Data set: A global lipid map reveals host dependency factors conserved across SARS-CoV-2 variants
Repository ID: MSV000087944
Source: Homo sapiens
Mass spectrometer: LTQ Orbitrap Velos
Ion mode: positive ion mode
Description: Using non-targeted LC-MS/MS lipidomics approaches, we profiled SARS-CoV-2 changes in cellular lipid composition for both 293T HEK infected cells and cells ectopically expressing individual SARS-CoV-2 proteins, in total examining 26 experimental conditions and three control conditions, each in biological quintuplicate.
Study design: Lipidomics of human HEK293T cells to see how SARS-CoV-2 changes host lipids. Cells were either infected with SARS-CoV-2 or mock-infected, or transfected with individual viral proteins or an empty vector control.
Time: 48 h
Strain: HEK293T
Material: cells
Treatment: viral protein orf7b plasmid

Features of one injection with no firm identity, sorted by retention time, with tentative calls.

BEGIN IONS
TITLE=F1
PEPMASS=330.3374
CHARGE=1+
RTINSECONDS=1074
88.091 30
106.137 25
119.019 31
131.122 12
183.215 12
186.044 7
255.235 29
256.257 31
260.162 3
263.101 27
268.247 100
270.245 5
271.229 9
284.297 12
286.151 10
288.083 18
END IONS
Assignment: Best ion formula, uncertain: C20H44NO2+. Some main peaks are unassigned, so the spectrum may be mixed.

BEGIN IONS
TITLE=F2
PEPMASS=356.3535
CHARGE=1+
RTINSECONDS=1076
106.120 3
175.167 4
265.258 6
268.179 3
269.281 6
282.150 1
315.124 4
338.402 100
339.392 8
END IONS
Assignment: Ion formula C22H46NO2+; adduct and structure open. Some main peaks are unassigned, so the spectrum may be mixed.

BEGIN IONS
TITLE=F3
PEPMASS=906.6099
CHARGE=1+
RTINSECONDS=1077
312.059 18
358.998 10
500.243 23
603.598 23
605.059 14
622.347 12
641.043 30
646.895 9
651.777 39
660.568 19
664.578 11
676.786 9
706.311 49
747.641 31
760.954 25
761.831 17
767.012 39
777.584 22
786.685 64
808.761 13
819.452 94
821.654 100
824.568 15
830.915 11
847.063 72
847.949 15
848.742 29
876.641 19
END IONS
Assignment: Best ion formula, uncertain: C47H89NO13P+. Some main peaks are unassigned, so the spectrum may be mixed.

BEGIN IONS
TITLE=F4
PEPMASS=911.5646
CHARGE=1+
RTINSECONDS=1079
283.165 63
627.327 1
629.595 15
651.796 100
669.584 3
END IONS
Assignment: Best ion formula, uncertain: C47H85NaO13P+. A better scan would help confirm this. Some main peaks are unassigned, so the spectrum may be mixed.

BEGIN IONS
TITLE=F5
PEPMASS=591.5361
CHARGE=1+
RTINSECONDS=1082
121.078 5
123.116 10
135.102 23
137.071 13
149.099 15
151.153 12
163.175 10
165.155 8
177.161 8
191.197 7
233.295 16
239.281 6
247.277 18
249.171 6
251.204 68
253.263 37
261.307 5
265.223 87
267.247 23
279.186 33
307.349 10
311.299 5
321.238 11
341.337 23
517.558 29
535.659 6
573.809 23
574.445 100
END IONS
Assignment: Best ion formula, uncertain: C38H71O4+. Some main peaks are unassigned, so the spectrum may be mixed.

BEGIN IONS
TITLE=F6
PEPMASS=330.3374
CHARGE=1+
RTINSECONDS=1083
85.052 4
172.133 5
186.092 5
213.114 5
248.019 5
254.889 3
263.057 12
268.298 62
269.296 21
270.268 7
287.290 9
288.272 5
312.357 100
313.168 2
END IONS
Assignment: Best ion formula, uncertain: C20H44NO2+. A better scan would help confirm this. Some main peaks are unassigned, so the spectrum may be mixed.

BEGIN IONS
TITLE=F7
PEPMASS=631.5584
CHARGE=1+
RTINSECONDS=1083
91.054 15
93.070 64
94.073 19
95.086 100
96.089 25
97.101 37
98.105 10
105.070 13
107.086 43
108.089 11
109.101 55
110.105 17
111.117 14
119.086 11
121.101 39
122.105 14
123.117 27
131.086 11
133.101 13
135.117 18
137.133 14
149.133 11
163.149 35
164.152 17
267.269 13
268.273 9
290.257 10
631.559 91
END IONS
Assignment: Fragments with one fitting formula: 163.149 C12H19+, 149.133 C11H17+, 137.133 C10H17+, 135.117 C10H15+, 133.101 C10H13+, 131.086 C10H11+, 123.117 C9H15+, 121.101 C9H13+, 119.086 C9H11+, 111.117 C8H15+, 109.101 C8H13+, 107.086 C8H11+, 105.070 C8H9+, 97.101 C7H13+, 95.086 C7H11+, 93.070 C7H9+, 91.054 C7H7+. Tentative formulas, best first: C43H71N2O+ (79% of fragment height). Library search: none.

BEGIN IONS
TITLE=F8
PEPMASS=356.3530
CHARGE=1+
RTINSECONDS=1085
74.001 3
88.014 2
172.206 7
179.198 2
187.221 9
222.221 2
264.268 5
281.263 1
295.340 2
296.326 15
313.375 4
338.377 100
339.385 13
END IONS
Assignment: Best ion formula, uncertain: C22H46NO2+. Some main peaks are unassigned, so the spectrum may be mixed.

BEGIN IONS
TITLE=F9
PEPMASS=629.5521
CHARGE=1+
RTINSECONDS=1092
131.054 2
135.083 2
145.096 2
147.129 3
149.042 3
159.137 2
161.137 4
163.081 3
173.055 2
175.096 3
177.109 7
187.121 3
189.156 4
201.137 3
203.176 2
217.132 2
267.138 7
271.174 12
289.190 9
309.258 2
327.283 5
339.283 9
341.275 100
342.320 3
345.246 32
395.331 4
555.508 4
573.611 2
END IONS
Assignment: Best ion formula, uncertain: C41H73O4+. A better scan would help confirm this. Some main peaks are unassigned, so the spectrum may be mixed.

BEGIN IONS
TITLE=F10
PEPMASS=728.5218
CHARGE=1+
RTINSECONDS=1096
95.086 1
146.982 100 C2H5NaO4P+
184.074 1
211.207 2
239.238 2
413.208 3
441.240 3
478.330 1
523.475 46 C33H63O4+
545.457 50 C33H62NaO4+ (C5H14NO4P lost)
669.450 23 C35H67NaO8P+ (C3H9N lost)
728.523 10 C38H76NNaO8P+ precursor
END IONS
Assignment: Ion C38H76NNaO8P+, likely [M+Na]+ of C38H76NO8P; structure open. Likely class: Glycerophospholipids. (p = 0.90)

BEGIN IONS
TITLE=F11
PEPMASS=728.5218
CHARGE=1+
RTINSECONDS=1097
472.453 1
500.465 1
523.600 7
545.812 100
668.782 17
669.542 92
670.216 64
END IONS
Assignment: Ion formula C38H76NNaO8P+; adduct and structure open. A better scan would help confirm this. Some main peaks are unassigned, so the spectrum may be mixed.

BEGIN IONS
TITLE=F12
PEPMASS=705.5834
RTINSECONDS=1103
166.063 2
184.088 100 C13H12O+•
185.088 58
186.151 11
627.115 2
687.706 25
END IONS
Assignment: Best ion formula, uncertain: C47H77O4+.

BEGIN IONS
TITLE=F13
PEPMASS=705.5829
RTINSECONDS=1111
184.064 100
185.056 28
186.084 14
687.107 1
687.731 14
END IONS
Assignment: Best ion formula, uncertain: C47H77O4+. A better scan would help confirm this. Some main peaks are unassigned, so the spectrum may be mixed.

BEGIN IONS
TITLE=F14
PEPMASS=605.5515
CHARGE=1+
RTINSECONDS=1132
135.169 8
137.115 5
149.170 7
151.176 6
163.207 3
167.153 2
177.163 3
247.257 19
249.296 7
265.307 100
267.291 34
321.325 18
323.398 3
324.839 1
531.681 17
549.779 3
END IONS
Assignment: Ion formula C39H73O4+; adduct and structure open. A better scan would help confirm this. Some main peaks are unassigned, so the spectrum may be mixed.

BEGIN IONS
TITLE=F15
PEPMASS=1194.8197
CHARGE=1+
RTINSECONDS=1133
99.955 1
107.050 1
149.060 2
163.113 3
203.144 1
205.124 5 C13H17O2+
219.176 38 C15H23O+
261.187 3
415.178 11 C23H27O7+
471.240 8 C27H35O7+
527.302 6
563.231 100
581.242 2
619.294 61
675.357 63 C40H51O9+
711.284 8
729.295 16 C41H45O12+
731.420 69 C44H59O9+
767.346 5
785.357 2
787.482 28 C48H67O9+
823.411 4
843.545 25 C52H75O9+
879.470 3
899.608 26 C56H83O9+
935.538 2
END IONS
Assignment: Best ion formula, uncertain: C73H112NO12+. (p = 0.35)

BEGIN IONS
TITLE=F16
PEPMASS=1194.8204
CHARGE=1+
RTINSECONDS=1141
149.060 2
163.112 5 C11H15O+
203.143 1
205.123 6 C13H17O2+
219.175 49 C15H23O+
259.170 2
261.186 3
267.124 1
323.950 1
415.176 12 C23H27O7+
471.238 7
527.301 6
563.229 100
581.237 2
619.292 64
675.355 69 C40H51O9+
711.281 9
729.294 13 C41H45O12+
731.418 80 C44H59O9+
767.346 5
785.359 2
787.480 31 C48H67O9+
823.410 5
843.543 26 C52H75O9+
879.470 3
899.607 22 C56H83O9+
935.537 2
991.609 1
END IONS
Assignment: Best ion formula, uncertain: C73H112NO12+. (p = 0.35)

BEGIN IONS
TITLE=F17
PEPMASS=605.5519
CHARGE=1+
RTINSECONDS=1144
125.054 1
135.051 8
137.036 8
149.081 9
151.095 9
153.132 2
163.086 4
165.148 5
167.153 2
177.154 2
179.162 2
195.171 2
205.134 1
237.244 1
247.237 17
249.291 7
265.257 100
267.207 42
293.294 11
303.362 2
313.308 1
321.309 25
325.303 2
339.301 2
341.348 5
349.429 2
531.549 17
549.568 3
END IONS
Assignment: Best ion formula, uncertain: C39H73O4+. Some main peaks are unassigned, so the spectrum may be mixed.

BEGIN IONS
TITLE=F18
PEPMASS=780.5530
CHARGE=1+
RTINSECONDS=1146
95.086 1
146.982 100 C2H5NaO4P+
147.003 1
184.074 3
239.238 1
263.238 1
439.223 1
441.240 1
465.239 3
467.255 1
575.506 41 C37H67O4+
597.488 82
721.481 25 C39H71NaO8P+ (C3H9N lost)
780.554 11 C42H80NNaO8P+ precursor
END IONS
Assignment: Ion C42H80NNaO8P+, likely [M+Na]+ of C42H80NO8P; structure open. (p = 0.83)

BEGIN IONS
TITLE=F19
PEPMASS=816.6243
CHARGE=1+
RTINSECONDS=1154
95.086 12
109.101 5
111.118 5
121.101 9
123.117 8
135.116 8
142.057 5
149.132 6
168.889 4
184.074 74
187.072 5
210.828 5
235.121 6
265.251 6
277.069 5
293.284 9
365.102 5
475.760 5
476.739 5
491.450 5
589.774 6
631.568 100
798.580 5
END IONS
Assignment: Fragments with one fitting formula: 109.101 C8H13+, 95.086 C7H11+. No confident formula. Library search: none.
